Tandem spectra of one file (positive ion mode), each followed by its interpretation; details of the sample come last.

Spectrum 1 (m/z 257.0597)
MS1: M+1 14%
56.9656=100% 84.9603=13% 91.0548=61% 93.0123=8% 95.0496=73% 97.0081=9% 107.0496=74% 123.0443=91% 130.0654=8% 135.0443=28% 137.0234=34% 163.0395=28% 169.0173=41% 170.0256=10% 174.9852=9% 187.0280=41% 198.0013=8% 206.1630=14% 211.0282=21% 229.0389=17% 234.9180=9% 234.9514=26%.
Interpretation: Fragments with one fitting formula: 137.0234 C7H5O3+, 123.0443 C7H7O2+, 107.0496 C7H7O+, 95.0496 C6H7O+, 91.0548 C7H7+. Often a marker: 91.0548 (benzyl or tropylium); isomers are possible. No formula scored well. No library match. It comes off at 5.8 min. Energy setting: 55.

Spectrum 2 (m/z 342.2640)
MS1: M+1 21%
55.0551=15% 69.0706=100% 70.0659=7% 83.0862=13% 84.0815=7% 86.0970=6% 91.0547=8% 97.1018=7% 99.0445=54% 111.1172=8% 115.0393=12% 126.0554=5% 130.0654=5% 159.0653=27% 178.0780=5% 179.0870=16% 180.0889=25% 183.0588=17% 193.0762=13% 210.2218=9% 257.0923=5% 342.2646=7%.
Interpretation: Tentative composition C19H36NO4+. Confidence 0.64. It comes off at 5.9 min. Energy setting: 55.

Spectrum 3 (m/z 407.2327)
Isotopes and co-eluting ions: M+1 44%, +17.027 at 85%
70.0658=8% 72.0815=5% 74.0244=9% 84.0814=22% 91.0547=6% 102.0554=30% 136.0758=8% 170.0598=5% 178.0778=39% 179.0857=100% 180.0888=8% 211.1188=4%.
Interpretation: Fragments with one fitting formula: 136.0758 C8H10NO+, 102.0554 C4H8NO2+, 84.0814 C5H10N+, 74.0244 C2H4NO2+, 70.0658 C4H8N+. Often a marker: 84.0814 (lysine or pipecolate immonium); isomers are possible. No formula scored well. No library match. It comes off at 5.9 min. Energy setting: 55.

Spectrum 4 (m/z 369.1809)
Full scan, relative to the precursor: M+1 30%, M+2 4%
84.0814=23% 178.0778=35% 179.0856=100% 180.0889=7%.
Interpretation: Ion C21H25N2O4+, likely [M+H]+ of C21H24N2O4; structure open. Confidence 0.72. It comes off at 5.9 min. Energy setting: 55.
Ranked candidates for C21H24N2O4 [M+H]+: NC(CCCCNC(=O)OCC1c2ccccc2-c2ccccc21)C(=O)O, p=0.30; Fmoc-Lys-OH, NCCCCC(NC(=O)OCC1c2ccccc2-c2ccccc21)C(=O)O, p=0.27; other, p=0.43

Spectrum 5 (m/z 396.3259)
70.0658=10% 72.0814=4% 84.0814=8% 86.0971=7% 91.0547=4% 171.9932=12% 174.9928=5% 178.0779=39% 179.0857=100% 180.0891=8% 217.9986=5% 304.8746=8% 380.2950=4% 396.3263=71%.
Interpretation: Fragments with one fitting formula: 86.0971 C5H12N+, 84.0814 C5H10N+, 70.0658 C4H8N+. Ranked ion formulas (unconfirmed): C27H42NO+ (score 0.73, explains 64%). The first would be C27H41NO as [M+H]+. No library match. The spectrum may be mixed. It comes off at 5.9 min. Energy setting: 55.

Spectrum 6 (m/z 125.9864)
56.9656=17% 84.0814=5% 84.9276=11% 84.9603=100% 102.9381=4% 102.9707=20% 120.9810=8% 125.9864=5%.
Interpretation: Likely calcium adduct ion: CaC3H4NO2+. Confidence 0.65. It comes off at 5.9 min. Energy setting: 55.

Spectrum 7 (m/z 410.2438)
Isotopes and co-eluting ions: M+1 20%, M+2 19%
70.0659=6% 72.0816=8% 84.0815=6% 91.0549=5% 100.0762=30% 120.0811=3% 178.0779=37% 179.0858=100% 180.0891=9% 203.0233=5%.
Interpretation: Tentative composition C24H32N3O3+. Class: Fluorenes. Confidence 0.63. It comes off at 5.9 min. Energy setting: 55.

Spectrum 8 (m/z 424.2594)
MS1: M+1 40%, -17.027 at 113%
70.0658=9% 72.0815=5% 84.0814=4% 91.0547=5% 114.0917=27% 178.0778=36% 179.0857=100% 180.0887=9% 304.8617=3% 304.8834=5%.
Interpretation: Fragments with one fitting formula: 114.0917 C6H12NO+, 72.0815 C4H10N+, 70.0658 C4H8N+. Ranked ion formulas (unconfirmed): C25H34N3O3+ (score 0.79, explains 79%). The first would be C25H33N3O3 as [M+H]+. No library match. It comes off at 5.9 min. Energy setting: 55.

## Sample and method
Species: Bacteroides thetaiotaomicron
Acquired on: Thermo Q-Exactive HF
Study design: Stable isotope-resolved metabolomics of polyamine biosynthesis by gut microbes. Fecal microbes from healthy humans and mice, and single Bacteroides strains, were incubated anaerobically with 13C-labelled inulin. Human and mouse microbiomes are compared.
Run details: method: Fmoc-derivatization-LC-HRMS; strain: ATCC 29148; time: 24 h; material: microbial cells; treatment: 13C-labelled inulin tracer
Title: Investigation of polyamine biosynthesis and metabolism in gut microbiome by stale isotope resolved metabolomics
